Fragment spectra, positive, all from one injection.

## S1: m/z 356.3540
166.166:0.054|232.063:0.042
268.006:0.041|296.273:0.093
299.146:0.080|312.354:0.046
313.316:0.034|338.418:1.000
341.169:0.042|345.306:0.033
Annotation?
Ion formula probably C22H46NO2+. Much of the strong signal is not assigned to this ion. Elutes at 1680 s.

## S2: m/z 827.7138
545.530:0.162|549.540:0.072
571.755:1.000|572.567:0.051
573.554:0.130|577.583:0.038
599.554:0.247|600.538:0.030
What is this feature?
Ion formula probably C51H96NaO6+. This scan alone may not settle the call. Much of the strong signal is not assigned to this ion. Elutes at 1673 s.

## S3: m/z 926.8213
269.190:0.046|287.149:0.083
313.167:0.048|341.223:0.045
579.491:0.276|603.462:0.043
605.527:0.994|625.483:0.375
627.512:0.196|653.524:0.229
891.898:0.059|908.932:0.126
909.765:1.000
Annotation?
Ion formula probably C59H108NO6+. Much of the strong signal is not assigned to this ion. Elutes at 1693 s.

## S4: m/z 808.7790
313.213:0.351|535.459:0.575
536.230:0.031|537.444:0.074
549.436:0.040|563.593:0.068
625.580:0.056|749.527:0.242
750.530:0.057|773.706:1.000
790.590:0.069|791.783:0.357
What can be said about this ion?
Ion formula probably C51H102NO5+. Much of the strong signal is not assigned to this ion. Elutes at 1691 s.

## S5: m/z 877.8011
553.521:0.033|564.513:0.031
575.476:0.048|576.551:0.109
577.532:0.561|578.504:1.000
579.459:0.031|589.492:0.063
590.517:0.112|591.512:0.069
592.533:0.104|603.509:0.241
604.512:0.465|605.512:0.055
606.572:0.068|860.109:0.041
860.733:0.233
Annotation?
Ion formula probably C54H105N2O6+. Another ion of the same compound would help confirm this. Elutes at 1689 s.
Assigned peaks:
577.532 C36H69N2O3+
578.504 C35H66N2O4+•
590.517 C37H68NO4+
591.512 C36H67N2O4+
592.533 C37H70NO4+
604.512 C38H68O5+•

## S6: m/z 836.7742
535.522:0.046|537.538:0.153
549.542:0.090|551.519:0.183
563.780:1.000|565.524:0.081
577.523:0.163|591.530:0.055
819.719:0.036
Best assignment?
Composition C52H102NO6+; not identified further. This scan alone may not settle the call. Much of the strong signal is not assigned to this ion. Elutes at 1687 s.

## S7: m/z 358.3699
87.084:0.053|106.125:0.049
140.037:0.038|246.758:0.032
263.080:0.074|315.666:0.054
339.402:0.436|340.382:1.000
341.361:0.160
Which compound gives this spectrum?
Ion formula probably C22H48NO2+. Elutes at 1686 s.

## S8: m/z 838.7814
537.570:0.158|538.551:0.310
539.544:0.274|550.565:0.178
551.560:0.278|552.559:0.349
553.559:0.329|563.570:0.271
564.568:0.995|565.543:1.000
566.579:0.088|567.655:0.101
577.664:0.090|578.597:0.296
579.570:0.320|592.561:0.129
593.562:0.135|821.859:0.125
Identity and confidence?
Ion formula probably C52H102NO6+. The selected precursor is its M+2 isotope peak. Elutes at 1686 s.

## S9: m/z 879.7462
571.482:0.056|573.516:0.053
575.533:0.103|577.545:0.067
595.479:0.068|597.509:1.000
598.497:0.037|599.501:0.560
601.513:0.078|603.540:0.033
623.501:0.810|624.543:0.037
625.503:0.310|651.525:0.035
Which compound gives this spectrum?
Composition C55H100NaO6+; not identified further. This scan alone may not settle the call. Elutes at 1677 s.

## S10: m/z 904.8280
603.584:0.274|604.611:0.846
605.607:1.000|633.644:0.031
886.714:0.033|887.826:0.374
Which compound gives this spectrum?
Composition C57H108NO6+; not identified further. The selected precursor is its M+2 isotope peak. Elutes at 1695 s.

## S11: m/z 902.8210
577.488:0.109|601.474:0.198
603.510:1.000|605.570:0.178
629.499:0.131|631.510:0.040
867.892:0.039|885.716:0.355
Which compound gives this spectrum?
Composition C57H108NO6+; not identified further. This scan alone may not settle the call. Much of the strong signal is not assigned to this ion. Elutes at 1702 s.

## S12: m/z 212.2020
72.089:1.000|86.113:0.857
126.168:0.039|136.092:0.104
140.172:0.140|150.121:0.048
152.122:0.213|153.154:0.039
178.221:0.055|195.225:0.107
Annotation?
Ion formula probably C13H26NO+. Much of the strong signal is not assigned to this ion. Elutes at 1688 s.

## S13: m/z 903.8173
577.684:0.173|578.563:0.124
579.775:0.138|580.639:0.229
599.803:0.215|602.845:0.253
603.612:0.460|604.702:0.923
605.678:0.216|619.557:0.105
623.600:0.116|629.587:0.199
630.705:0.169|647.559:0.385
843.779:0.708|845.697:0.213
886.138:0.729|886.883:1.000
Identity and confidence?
Ion formula probably C56H107N2O6+. Another ion of the same compound would help confirm this. Elutes at 1687 s.

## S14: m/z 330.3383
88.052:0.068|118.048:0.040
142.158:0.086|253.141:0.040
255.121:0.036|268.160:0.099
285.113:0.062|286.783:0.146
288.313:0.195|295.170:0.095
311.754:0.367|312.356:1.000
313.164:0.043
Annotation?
Composition C20H44NO2+; not identified further. Much of the strong signal is not assigned to this ion. Elutes at 1708 s.

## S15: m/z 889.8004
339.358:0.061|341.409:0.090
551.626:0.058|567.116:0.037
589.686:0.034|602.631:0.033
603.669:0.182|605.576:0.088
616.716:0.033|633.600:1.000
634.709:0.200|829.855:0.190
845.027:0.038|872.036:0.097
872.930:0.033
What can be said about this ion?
Composition C55H105N2O6+; not identified further. Another ion of the same compound would help confirm this. Elutes at 1673 s.

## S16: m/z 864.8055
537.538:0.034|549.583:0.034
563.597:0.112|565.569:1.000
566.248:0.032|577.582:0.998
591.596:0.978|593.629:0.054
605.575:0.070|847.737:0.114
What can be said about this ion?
Ion formula probably C54H106NO6+. This scan alone may not settle the call. Elutes at 1704 s.

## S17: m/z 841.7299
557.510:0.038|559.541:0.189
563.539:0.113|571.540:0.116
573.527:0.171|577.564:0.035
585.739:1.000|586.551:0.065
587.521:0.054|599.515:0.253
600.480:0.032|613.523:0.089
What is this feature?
Composition C52H98NaO6+; not identified further. This scan alone may not settle the call. Much of the strong signal is not assigned to this ion. Elutes at 1684 s.

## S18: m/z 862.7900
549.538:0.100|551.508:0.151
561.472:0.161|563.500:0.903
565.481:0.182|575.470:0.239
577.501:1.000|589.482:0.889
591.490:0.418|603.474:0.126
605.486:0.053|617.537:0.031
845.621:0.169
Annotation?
Composition C54H104NO6+; not identified further. Much of the strong signal is not assigned to this ion. Elutes at 1690 s.

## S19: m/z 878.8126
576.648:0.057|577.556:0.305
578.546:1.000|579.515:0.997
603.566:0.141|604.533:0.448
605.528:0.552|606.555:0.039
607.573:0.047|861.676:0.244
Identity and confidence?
Ion formula probably C55H106NO6+. The selected precursor is its M+2 isotope peak. Elutes at 1696 s.

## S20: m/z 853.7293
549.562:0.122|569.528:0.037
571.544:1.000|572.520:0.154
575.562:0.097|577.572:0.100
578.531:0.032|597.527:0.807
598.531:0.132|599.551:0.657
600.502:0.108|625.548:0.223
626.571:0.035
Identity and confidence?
Composition C53H98NaO6+; not identified further. This scan alone may not settle the call. Elutes at 1671 s.

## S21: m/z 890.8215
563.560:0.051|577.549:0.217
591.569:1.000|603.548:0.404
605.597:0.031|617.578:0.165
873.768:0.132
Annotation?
Ion formula probably C56H108NO6+. Elutes at 1705 s.

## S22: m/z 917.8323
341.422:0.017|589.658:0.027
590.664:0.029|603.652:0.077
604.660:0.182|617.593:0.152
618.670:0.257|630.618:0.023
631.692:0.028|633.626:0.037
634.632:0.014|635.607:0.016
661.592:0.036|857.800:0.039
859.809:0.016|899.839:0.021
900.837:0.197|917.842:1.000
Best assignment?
Ion formula probably C57H109N2O6+. Another ion of the same compound would help confirm this. Elutes at 1703 s.

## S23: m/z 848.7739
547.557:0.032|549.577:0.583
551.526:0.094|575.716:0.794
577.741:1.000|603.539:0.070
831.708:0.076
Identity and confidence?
Ion formula probably C53H102NO6+. Elutes at 1674 s.

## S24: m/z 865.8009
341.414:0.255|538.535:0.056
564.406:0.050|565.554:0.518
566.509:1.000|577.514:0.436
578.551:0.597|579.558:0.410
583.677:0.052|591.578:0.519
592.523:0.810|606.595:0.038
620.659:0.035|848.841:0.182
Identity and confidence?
Ion formula probably C53H105N2O6+. This scan alone may not settle the call. Elutes at 1700 s.

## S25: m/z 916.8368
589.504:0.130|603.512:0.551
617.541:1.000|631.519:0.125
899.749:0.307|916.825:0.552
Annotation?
Composition C58H110NO6+; not identified further. Class: Glycerolipids. This scan alone may not settle the call. Elutes at 1708 s.
Assigned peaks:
617.541 C39H71NO4+•
631.519 C39H69NO5+•

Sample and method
Source: Homo sapiens
Acquired on: LTQ Orbitrap Velos
Study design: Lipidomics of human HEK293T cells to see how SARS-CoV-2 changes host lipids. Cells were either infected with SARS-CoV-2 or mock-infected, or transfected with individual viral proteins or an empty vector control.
Treatment: viral protein NSP4 plasmid
Strain: HEK293T
Time: 48 h
Material: cells
Dataset: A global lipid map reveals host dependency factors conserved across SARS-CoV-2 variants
